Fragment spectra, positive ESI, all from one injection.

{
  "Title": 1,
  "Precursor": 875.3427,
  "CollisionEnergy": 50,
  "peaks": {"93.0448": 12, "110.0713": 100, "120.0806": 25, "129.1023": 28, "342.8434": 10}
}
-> Low-mass fragments fit 129.1023 C6H13N2O+, 120.0806 C8H10N+, 110.0713 C5H8N3+, 93.0448 C5H5N2+. Often a marker: 120.0806 (phenylalanine immonium), 110.0713 (histidine immonium); isomers are possible. No formula scored well. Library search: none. The spectrum may be mixed. Observed at 15.8 min.

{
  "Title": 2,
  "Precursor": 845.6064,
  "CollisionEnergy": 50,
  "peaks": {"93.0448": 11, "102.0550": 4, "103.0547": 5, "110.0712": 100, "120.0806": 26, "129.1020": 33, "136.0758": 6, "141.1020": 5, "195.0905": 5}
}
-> Low-mass fragments fit 141.1020 C7H13N2O+, 136.0758 C8H10NO+, 129.1020 C6H13N2O+, 120.0806 C8H10N+, 110.0712 C5H8N3+, 93.0448 C5H5N2+. Often a marker: 120.0806 (phenylalanine immonium), 110.0712 (histidine immonium); isomers are possible. No formula scored well. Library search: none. Observed at 16.4 min.

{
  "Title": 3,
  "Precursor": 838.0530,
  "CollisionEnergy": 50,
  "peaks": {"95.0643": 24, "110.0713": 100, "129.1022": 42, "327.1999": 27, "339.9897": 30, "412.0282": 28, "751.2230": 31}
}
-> Low-mass fragments fit 129.1022 C6H13N2O+, 110.0713 C5H8N3+. Often a marker: 110.0713 (histidine immonium); isomers are possible. No formula scored well. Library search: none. The spectrum may be mixed. Observed at 15.6 min.

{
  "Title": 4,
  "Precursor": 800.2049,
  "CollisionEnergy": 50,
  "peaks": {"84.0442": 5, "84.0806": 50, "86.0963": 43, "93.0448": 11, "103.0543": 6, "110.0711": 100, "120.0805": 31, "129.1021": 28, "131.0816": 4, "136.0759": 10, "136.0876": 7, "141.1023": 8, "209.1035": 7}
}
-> Low-mass fragments fit 141.1023 C7H13N2O+, 136.0759 C8H10NO+, 129.1021 C6H13N2O+, 120.0805 C8H10N+, 110.0711 C5H8N3+, 103.0543 C8H7+, 93.0448 C5H5N2+, 86.0963 C5H12N+, 84.0806 C5H10N+. Often a marker: 120.0805 (phenylalanine immonium), 110.0711 (histidine immonium), 86.0963 (leucine or isoleucine immonium); isomers are possible. No formula scored well. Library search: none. The spectrum may be mixed. Observed at 16.5 min.

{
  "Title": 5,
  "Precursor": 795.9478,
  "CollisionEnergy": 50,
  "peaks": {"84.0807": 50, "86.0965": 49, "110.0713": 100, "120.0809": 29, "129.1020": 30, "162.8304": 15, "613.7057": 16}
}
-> Low-mass fragments fit 129.1020 C6H13N2O+, 120.0809 C8H10N+, 110.0713 C5H8N3+, 86.0965 C5H12N+, 84.0807 C5H10N+. Often a marker: 120.0809 (phenylalanine immonium), 110.0713 (histidine immonium), 86.0965 (leucine or isoleucine immonium); isomers are possible. No formula scored well. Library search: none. The spectrum may be mixed. Observed at 15.6 min.

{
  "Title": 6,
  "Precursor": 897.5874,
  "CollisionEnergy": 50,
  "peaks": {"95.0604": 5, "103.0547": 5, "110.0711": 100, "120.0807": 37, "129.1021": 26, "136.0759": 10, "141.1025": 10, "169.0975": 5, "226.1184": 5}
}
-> Low-mass fragments fit 141.1025 C7H13N2O+, 136.0759 C8H10NO+, 129.1021 C6H13N2O+, 120.0807 C8H10N+, 110.0711 C5H8N3+, 95.0604 C5H7N2+. Often a marker: 120.0807 (phenylalanine immonium), 110.0711 (histidine immonium); isomers are possible. No formula scored well. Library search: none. The spectrum may be mixed. Observed at 16.6 min.

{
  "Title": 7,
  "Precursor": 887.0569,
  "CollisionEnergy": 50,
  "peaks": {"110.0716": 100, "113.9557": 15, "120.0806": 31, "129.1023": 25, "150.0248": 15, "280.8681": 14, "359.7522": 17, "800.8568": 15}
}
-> Low-mass fragments fit 129.1023 C6H13N2O+, 120.0806 C8H10N+, 110.0716 C5H8N3+. Often a marker: 120.0806 (phenylalanine immonium), 110.0716 (histidine immonium); isomers are possible. No formula scored well. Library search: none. The spectrum may be mixed. Observed at 15.7 min.

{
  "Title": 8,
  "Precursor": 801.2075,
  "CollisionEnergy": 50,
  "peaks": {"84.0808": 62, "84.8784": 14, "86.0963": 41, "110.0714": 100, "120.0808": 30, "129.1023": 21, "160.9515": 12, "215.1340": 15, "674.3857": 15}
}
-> Low-mass fragments fit 129.1023 C6H13N2O+, 120.0808 C8H10N+, 110.0714 C5H8N3+, 86.0963 C5H12N+, 84.0808 C5H10N+. Often a marker: 120.0808 (phenylalanine immonium), 110.0714 (histidine immonium), 86.0963 (leucine or isoleucine immonium); isomers are possible. No formula scored well. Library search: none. Observed at 15.8 min.

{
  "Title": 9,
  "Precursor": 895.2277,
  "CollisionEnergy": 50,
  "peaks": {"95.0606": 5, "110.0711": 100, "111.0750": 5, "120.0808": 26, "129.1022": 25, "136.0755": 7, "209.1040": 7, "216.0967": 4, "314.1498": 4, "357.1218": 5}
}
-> Low-mass fragments fit 136.0755 C8H10NO+, 129.1022 C6H13N2O+, 120.0808 C8H10N+, 110.0711 C5H8N3+. Often a marker: 120.0808 (phenylalanine immonium), 110.0711 (histidine immonium); isomers are possible. No formula scored well. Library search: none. Observed at 15.9 min.

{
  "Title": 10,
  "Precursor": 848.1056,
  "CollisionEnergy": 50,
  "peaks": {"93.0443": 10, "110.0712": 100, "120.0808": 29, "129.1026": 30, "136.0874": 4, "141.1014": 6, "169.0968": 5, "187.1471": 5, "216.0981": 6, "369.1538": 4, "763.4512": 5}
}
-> Low-mass fragments fit 169.0968 C8H13N2O2+, 129.1026 C6H13N2O+, 120.0808 C8H10N+, 110.0712 C5H8N3+, 93.0443 C5H5N2+. Often a marker: 120.0808 (phenylalanine immonium), 110.0712 (histidine immonium); isomers are possible. No formula scored well. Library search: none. Observed at 16.4 min.

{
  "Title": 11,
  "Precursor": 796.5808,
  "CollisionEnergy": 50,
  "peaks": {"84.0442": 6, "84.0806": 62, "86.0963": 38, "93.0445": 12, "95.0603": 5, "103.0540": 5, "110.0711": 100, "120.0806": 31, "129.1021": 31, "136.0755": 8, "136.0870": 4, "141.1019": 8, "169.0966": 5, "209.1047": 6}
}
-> Low-mass fragments fit 169.0966 C8H13N2O2+, 141.1019 C7H13N2O+, 136.0755 C8H10NO+, 129.1021 C6H13N2O+, 120.0806 C8H10N+, 110.0711 C5H8N3+, 95.0603 C5H7N2+, 93.0445 C5H5N2+, 86.0963 C5H12N+, 84.0806 C5H10N+, 84.0442 C4H6NO+. Often a marker: 120.0806 (phenylalanine immonium), 110.0711 (histidine immonium), 86.0963 (leucine or isoleucine immonium); isomers are possible. No formula scored well. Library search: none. The spectrum may be mixed. Observed at 16.4 min.

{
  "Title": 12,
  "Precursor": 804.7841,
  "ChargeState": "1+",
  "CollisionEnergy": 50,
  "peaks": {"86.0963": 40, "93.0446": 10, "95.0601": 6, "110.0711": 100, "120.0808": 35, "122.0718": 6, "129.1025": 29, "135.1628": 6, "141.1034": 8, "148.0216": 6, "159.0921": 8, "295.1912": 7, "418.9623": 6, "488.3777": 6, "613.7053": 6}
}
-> Low-mass fragments fit 129.1025 C6H13N2O+, 120.0808 C8H10N+, 110.0711 C5H8N3+, 95.0601 C5H7N2+, 93.0446 C5H5N2+, 86.0963 C5H12N+. Often a marker: 120.0808 (phenylalanine immonium), 110.0711 (histidine immonium), 86.0963 (leucine or isoleucine immonium); isomers are possible. No formula scored well. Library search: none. The spectrum may be mixed. Observed at 16.7 min.

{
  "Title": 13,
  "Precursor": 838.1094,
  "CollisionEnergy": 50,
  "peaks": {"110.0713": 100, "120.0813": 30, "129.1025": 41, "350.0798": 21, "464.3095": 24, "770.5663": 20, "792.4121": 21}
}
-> Low-mass fragments fit 129.1025 C6H13N2O+, 110.0713 C5H8N3+. Often a marker: 110.0713 (histidine immonium); isomers are possible. No formula scored well. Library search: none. Observed at 16.2 min.

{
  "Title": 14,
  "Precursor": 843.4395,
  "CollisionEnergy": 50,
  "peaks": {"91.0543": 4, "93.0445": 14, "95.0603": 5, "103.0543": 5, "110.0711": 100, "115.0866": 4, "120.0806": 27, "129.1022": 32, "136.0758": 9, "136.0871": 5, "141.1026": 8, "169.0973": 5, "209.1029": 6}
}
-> Low-mass fragments fit 136.0758 C8H10NO+, 129.1022 C6H13N2O+, 120.0806 C8H10N+, 110.0711 C5H8N3+, 103.0543 C8H7+, 93.0445 C5H5N2+. Often a marker: 120.0806 (phenylalanine immonium), 110.0711 (histidine immonium); isomers are possible. No formula scored well. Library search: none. The spectrum may be mixed. Observed at 15.3 min.

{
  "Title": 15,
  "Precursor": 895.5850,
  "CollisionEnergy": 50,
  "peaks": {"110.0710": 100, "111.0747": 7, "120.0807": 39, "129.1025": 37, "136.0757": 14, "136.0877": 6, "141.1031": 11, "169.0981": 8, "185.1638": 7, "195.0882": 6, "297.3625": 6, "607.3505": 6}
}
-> Low-mass fragments fit 136.0757 C8H10NO+, 129.1025 C6H13N2O+, 120.0807 C8H10N+, 110.0710 C5H8N3+. Often a marker: 120.0807 (phenylalanine immonium), 110.0710 (histidine immonium); isomers are possible. No formula scored well. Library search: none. The spectrum may be mixed. Observed at 15.3 min.

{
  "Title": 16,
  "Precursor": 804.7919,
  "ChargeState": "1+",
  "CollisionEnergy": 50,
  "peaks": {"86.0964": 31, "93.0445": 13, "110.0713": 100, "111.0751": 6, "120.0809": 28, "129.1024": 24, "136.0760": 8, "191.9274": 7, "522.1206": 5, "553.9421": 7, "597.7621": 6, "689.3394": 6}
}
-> Low-mass fragments fit 136.0760 C8H10NO+, 129.1024 C6H13N2O+, 120.0809 C8H10N+, 110.0713 C5H8N3+, 93.0445 C5H5N2+, 86.0964 C5H12N+. Often a marker: 120.0809 (phenylalanine immonium), 110.0713 (histidine immonium), 86.0964 (leucine or isoleucine immonium); isomers are possible. No formula scored well. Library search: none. The spectrum may be mixed. Observed at 15.6 min.

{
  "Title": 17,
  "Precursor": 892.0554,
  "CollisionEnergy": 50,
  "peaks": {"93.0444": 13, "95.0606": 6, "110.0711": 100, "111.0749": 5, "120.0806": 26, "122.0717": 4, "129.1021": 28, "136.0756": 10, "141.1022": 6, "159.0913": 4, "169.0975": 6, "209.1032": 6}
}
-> Low-mass fragments fit 169.0975 C8H13N2O2+, 141.1022 C7H13N2O+, 136.0756 C8H10NO+, 129.1021 C6H13N2O+, 120.0806 C8H10N+, 110.0711 C5H8N3+, 95.0606 C5H7N2+, 93.0444 C5H5N2+. Often a marker: 120.0806 (phenylalanine immonium), 110.0711 (histidine immonium); isomers are possible. No formula scored well. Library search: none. The spectrum may be mixed. Observed at 15.3 min.

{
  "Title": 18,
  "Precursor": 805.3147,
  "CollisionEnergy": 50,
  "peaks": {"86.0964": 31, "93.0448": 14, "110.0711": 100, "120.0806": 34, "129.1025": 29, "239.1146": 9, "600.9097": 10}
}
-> Low-mass fragments fit 129.1025 C6H13N2O+, 120.0806 C8H10N+, 110.0711 C5H8N3+, 93.0448 C5H5N2+, 86.0964 C5H12N+. Often a marker: 120.0806 (phenylalanine immonium), 110.0711 (histidine immonium), 86.0964 (leucine or isoleucine immonium); isomers are possible. No formula scored well. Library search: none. Observed at 15.3 min.

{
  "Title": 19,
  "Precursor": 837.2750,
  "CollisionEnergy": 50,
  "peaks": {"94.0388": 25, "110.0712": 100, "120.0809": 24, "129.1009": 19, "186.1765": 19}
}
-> Low-mass fragments fit 120.0809 C8H10N+, 110.0712 C5H8N3+. Often a marker: 120.0809 (phenylalanine immonium), 110.0712 (histidine immonium); isomers are possible. No formula scored well. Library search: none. The spectrum may be mixed. Observed at 15.6 min.

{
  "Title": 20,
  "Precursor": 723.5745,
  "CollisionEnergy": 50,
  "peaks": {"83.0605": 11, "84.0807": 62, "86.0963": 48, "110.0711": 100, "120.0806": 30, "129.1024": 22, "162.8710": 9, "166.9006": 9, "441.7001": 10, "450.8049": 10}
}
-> Low-mass fragments fit 129.1024 C6H13N2O+, 120.0806 C8H10N+, 110.0711 C5H8N3+, 86.0963 C5H12N+, 84.0807 C5H10N+, 83.0605 C4H7N2+. Often a marker: 120.0806 (phenylalanine immonium), 110.0711 (histidine immonium), 86.0963 (leucine or isoleucine immonium); isomers are possible. No formula scored well. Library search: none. The spectrum may be mixed. Observed at 15.4 min.

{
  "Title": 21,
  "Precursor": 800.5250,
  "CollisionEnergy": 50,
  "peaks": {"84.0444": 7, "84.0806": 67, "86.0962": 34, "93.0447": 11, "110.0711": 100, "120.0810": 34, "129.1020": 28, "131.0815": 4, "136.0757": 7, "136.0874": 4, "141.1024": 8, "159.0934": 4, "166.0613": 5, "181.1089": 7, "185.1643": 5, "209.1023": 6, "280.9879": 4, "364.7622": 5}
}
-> Low-mass fragments fit 141.1024 C7H13N2O+, 136.0757 C8H10NO+, 129.1020 C6H13N2O+, 120.0810 C8H10N+, 110.0711 C5H8N3+, 93.0447 C5H5N2+, 86.0962 C5H12N+, 84.0806 C5H10N+, 84.0444 C4H6NO+. Often a marker: 120.0810 (phenylalanine immonium), 110.0711 (histidine immonium), 86.0962 (leucine or isoleucine immonium); isomers are possible. No formula scored well. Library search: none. The spectrum may be mixed. Observed at 16.3 min.

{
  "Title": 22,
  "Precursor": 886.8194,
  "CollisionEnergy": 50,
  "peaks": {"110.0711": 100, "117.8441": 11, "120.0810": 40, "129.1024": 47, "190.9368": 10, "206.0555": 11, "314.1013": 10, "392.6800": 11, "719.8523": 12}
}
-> Low-mass fragments fit 129.1024 C6H13N2O+, 120.0810 C8H10N+, 110.0711 C5H8N3+. Often a marker: 120.0810 (phenylalanine immonium), 110.0711 (histidine immonium); isomers are possible. No formula scored well. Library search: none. The spectrum may be mixed. Observed at 16.3 min.

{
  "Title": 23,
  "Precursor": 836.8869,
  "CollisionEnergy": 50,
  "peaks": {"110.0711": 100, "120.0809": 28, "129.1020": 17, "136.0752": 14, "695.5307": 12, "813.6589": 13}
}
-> Low-mass fragments fit 136.0752 C8H10NO+, 129.1020 C6H13N2O+, 120.0809 C8H10N+, 110.0711 C5H8N3+. Often a marker: 120.0809 (phenylalanine immonium), 110.0711 (histidine immonium); isomers are possible. No formula scored well. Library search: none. Observed at 15.8 min.

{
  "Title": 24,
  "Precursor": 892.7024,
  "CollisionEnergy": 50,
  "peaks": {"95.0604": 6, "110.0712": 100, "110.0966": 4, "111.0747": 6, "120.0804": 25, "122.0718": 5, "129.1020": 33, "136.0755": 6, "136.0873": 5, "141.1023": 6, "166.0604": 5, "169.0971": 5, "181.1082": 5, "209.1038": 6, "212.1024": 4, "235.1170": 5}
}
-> Low-mass fragments fit 169.0971 C8H13N2O2+, 141.1023 C7H13N2O+, 136.0755 C8H10NO+, 129.1020 C6H13N2O+, 120.0804 C8H10N+, 110.0712 C5H8N3+, 95.0604 C5H7N2+. Often a marker: 120.0804 (phenylalanine immonium), 110.0712 (histidine immonium); isomers are possible. No formula scored well. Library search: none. The spectrum may be mixed. Observed at 15.0 min.

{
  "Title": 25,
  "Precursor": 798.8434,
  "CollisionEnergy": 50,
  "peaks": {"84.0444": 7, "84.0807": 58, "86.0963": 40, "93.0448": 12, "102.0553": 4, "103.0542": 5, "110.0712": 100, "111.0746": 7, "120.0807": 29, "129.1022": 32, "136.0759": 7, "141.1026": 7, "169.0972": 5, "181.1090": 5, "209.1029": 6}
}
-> Low-mass fragments fit 141.1026 C7H13N2O+, 136.0759 C8H10NO+, 129.1022 C6H13N2O+, 120.0807 C8H10N+, 110.0712 C5H8N3+, 103.0542 C8H7+, 93.0448 C5H5N2+, 86.0963 C5H12N+, 84.0807 C5H10N+, 84.0444 C4H6NO+. Often a marker: 120.0807 (phenylalanine immonium), 110.0712 (histidine immonium), 86.0963 (leucine or isoleucine immonium); isomers are possible. No formula scored well. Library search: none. The spectrum may be mixed. Observed at 15.9 min.

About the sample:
Acquired on: Thermo Orbitrap Exploris 240
Run type: pooled QC
Sample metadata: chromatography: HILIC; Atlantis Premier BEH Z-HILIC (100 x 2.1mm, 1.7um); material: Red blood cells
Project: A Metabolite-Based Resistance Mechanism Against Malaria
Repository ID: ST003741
